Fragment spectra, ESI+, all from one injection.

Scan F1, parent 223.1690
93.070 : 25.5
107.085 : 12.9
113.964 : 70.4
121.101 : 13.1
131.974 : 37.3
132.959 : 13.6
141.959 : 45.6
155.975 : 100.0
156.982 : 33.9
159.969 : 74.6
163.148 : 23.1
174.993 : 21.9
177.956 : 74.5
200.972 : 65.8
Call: Best ion formula, uncertain: C14H23O2+. This spectrum alone may not be enough to confirm it. Some main peaks are unassigned, so the spectrum may be mixed. Retention time: 5.5 min.

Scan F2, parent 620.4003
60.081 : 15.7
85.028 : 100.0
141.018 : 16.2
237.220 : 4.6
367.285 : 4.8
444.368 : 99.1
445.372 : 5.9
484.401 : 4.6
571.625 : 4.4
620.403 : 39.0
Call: Mass differences fit C6H8O6 to 444.368. Low-mass fragments fit 85.028 C4H5O2+, 60.081 C3H10N+. Commonly read as 85.028 (the acylcarnitine marker), though other structures fit. Retention time: 5.6 min.

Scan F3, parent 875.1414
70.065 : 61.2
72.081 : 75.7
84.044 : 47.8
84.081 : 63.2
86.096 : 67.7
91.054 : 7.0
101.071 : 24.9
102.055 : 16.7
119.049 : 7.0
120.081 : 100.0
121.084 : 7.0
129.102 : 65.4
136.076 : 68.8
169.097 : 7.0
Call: Low-mass fragments fit 169.097 C8H13N2O2+, 136.076 C8H10NO+, 129.102 C6H13N2O+, 120.081 C8H10N+, 102.055 C4H8NO2+, 101.071 C4H9N2O+, 91.054 C7H7+, 86.096 C5H12N+, 84.081 C5H10N+, 84.044 C4H6NO+, 72.081 C4H10N+, 70.065 C4H8N+. Commonly read as 136.076 (tyrosine immonium), 120.081 (phenylalanine immonium), 86.096 (leucine or isoleucine immonium), though other structures fit. Retention time: 5.8 min.

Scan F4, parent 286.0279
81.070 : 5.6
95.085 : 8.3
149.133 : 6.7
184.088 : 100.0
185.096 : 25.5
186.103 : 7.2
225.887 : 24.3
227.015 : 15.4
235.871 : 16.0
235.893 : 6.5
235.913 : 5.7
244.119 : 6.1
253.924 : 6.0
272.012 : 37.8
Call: Low-mass fragments fit 81.070 C6H9+. Retention time: 6.2 min.

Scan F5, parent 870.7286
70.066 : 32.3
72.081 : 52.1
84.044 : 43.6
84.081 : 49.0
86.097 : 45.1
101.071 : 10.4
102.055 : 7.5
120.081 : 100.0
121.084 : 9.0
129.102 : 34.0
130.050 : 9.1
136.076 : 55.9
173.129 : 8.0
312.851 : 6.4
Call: Low-mass fragments fit 136.076 C8H10NO+, 130.050 C5H8NO3+, 129.102 C6H13N2O+, 120.081 C8H10N+, 102.055 C4H8NO2+, 101.071 C4H9N2O+, 86.097 C5H12N+, 84.081 C5H10N+, 84.044 C4H6NO+, 72.081 C4H10N+, 70.066 C4H8N+. Commonly read as 136.076 (tyrosine immonium), 120.081 (phenylalanine immonium), 86.097 (leucine or isoleucine immonium), though other structures fit. Retention time: 6.2 min.

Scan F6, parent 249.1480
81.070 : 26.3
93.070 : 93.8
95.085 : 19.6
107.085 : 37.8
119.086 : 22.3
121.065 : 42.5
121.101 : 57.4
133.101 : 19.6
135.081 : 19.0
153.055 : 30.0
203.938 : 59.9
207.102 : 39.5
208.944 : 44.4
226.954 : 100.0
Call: C15H21O3+; most likely C15H20O3 as [M+H]+. No structure assigned. Retention time: 6.3 min.
Fragment ions: 81.070 = C6H9+; 93.070 = C7H9+; 95.085 = C7H11+; 107.085 = C8H11+; 119.086 = C9H11+; 121.065 = C8H9O+; 121.101 = C9H13+; 133.101 = C10H13+; 135.081 = C9H11O+; 153.055 = C8H9O3+ (C7H12 lost); 207.102 = C12H15O3+ (C3H6 lost)

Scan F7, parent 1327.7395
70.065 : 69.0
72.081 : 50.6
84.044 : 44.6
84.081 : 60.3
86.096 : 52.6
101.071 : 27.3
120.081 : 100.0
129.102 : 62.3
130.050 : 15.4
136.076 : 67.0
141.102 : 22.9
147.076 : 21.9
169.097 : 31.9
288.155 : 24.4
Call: Low-mass fragments fit 169.097 C8H13N2O2+, 147.076 C5H11N2O3+, 141.102 C7H13N2O+, 136.076 C8H10NO+, 130.050 C5H8NO3+, 129.102 C6H13N2O+, 120.081 C8H10N+, 101.071 C4H9N2O+, 86.096 C5H12N+, 84.081 C5H10N+, 84.044 C4H6NO+, 72.081 C4H10N+, 70.065 C4H8N+. Commonly read as 136.076 (tyrosine immonium), 120.081 (phenylalanine immonium), 86.096 (leucine or isoleucine immonium), though other structures fit. Retention time: 6.3 min.

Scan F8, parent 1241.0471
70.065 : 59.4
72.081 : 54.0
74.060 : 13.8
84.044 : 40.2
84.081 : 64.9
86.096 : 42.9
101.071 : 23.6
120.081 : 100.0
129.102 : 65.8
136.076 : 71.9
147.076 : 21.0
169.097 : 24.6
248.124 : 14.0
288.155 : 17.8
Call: Low-mass fragments fit 169.097 C8H13N2O2+, 147.076 C5H11N2O3+, 136.076 C8H10NO+, 129.102 C6H13N2O+, 120.081 C8H10N+, 101.071 C4H9N2O+, 86.096 C5H12N+, 84.081 C5H10N+, 84.044 C4H6NO+, 74.060 C3H8NO+, 72.081 C4H10N+, 70.065 C4H8N+. Commonly read as 136.076 (tyrosine immonium), 120.081 (phenylalanine immonium), 86.096 (leucine or isoleucine immonium), though other structures fit. Retention time: 6.3 min.

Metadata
Organism: Homo sapiens
Instrument: Q Exactive
Study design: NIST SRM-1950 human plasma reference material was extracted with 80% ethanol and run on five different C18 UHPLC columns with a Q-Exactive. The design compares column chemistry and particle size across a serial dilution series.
Material: serum (NIST SRM 1950)
Dose: dilution factor 1
Method: Luna 1.6 um C18 PS
Extract: 80% ethanol
Dataset: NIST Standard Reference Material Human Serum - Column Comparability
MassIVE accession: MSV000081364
